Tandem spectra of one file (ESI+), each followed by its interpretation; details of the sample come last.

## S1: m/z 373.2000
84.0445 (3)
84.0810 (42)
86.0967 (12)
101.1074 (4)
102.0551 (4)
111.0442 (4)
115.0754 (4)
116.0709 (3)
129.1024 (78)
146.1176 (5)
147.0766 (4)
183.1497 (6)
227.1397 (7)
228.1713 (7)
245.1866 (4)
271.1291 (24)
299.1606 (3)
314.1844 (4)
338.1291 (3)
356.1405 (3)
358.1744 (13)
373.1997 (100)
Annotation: Small ions: 146.1176 C7H16NO2+, 129.1024 C6H13N2O+, 115.0754 C6H11O2+, 102.0551 C4H8NO2+, 86.0967 C5H12N+, 84.0810 C5H10N+. Possible markers: 86.0967 (leucine or isoleucine immonium), 84.0810 (lysine or pipecolate immonium). RT 190 s.

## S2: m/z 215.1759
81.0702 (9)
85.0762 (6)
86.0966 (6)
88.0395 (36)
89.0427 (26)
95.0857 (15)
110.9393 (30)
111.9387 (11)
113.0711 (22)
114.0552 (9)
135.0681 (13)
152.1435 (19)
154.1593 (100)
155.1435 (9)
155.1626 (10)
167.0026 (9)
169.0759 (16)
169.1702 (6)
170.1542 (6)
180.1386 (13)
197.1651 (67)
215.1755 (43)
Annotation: Mass differences fit H2O to 197.1651, H2O + NH3 to 180.1386. Assigned ions: 197.1651 C11H21N2O+, 154.1593 C10H20N+, 88.0395 C3H6NO2+. Ion formula probably C11H23N2O2+. Confidence 0.74. RT 192 s.

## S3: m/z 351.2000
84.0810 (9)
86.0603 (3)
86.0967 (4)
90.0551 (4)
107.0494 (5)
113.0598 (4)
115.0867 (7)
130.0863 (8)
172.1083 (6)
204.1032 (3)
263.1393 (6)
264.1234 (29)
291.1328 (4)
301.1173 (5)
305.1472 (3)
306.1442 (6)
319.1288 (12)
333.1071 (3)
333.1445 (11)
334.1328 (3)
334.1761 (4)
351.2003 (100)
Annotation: Small ions: 172.1083 C7H14N3O2+, 130.0863 C6H12NO2+, 115.0867 C5H11N2O+, 113.0598 C6H9O2+, 107.0494 C7H7O+, 90.0551 C3H8NO2+, 86.0967 C5H12N+, 84.0810 C5H10N+. Possible markers: 84.0810 (lysine or pipecolate immonium). RT 190 s.

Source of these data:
Source given for the study: environmental samples
Mass spectrometer: Q Exactive
Study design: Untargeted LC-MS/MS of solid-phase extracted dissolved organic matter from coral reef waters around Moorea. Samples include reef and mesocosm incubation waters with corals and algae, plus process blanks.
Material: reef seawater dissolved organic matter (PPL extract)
Extract: solid-phase extraction (PPL)
Setting: coral reef, Moorea
Data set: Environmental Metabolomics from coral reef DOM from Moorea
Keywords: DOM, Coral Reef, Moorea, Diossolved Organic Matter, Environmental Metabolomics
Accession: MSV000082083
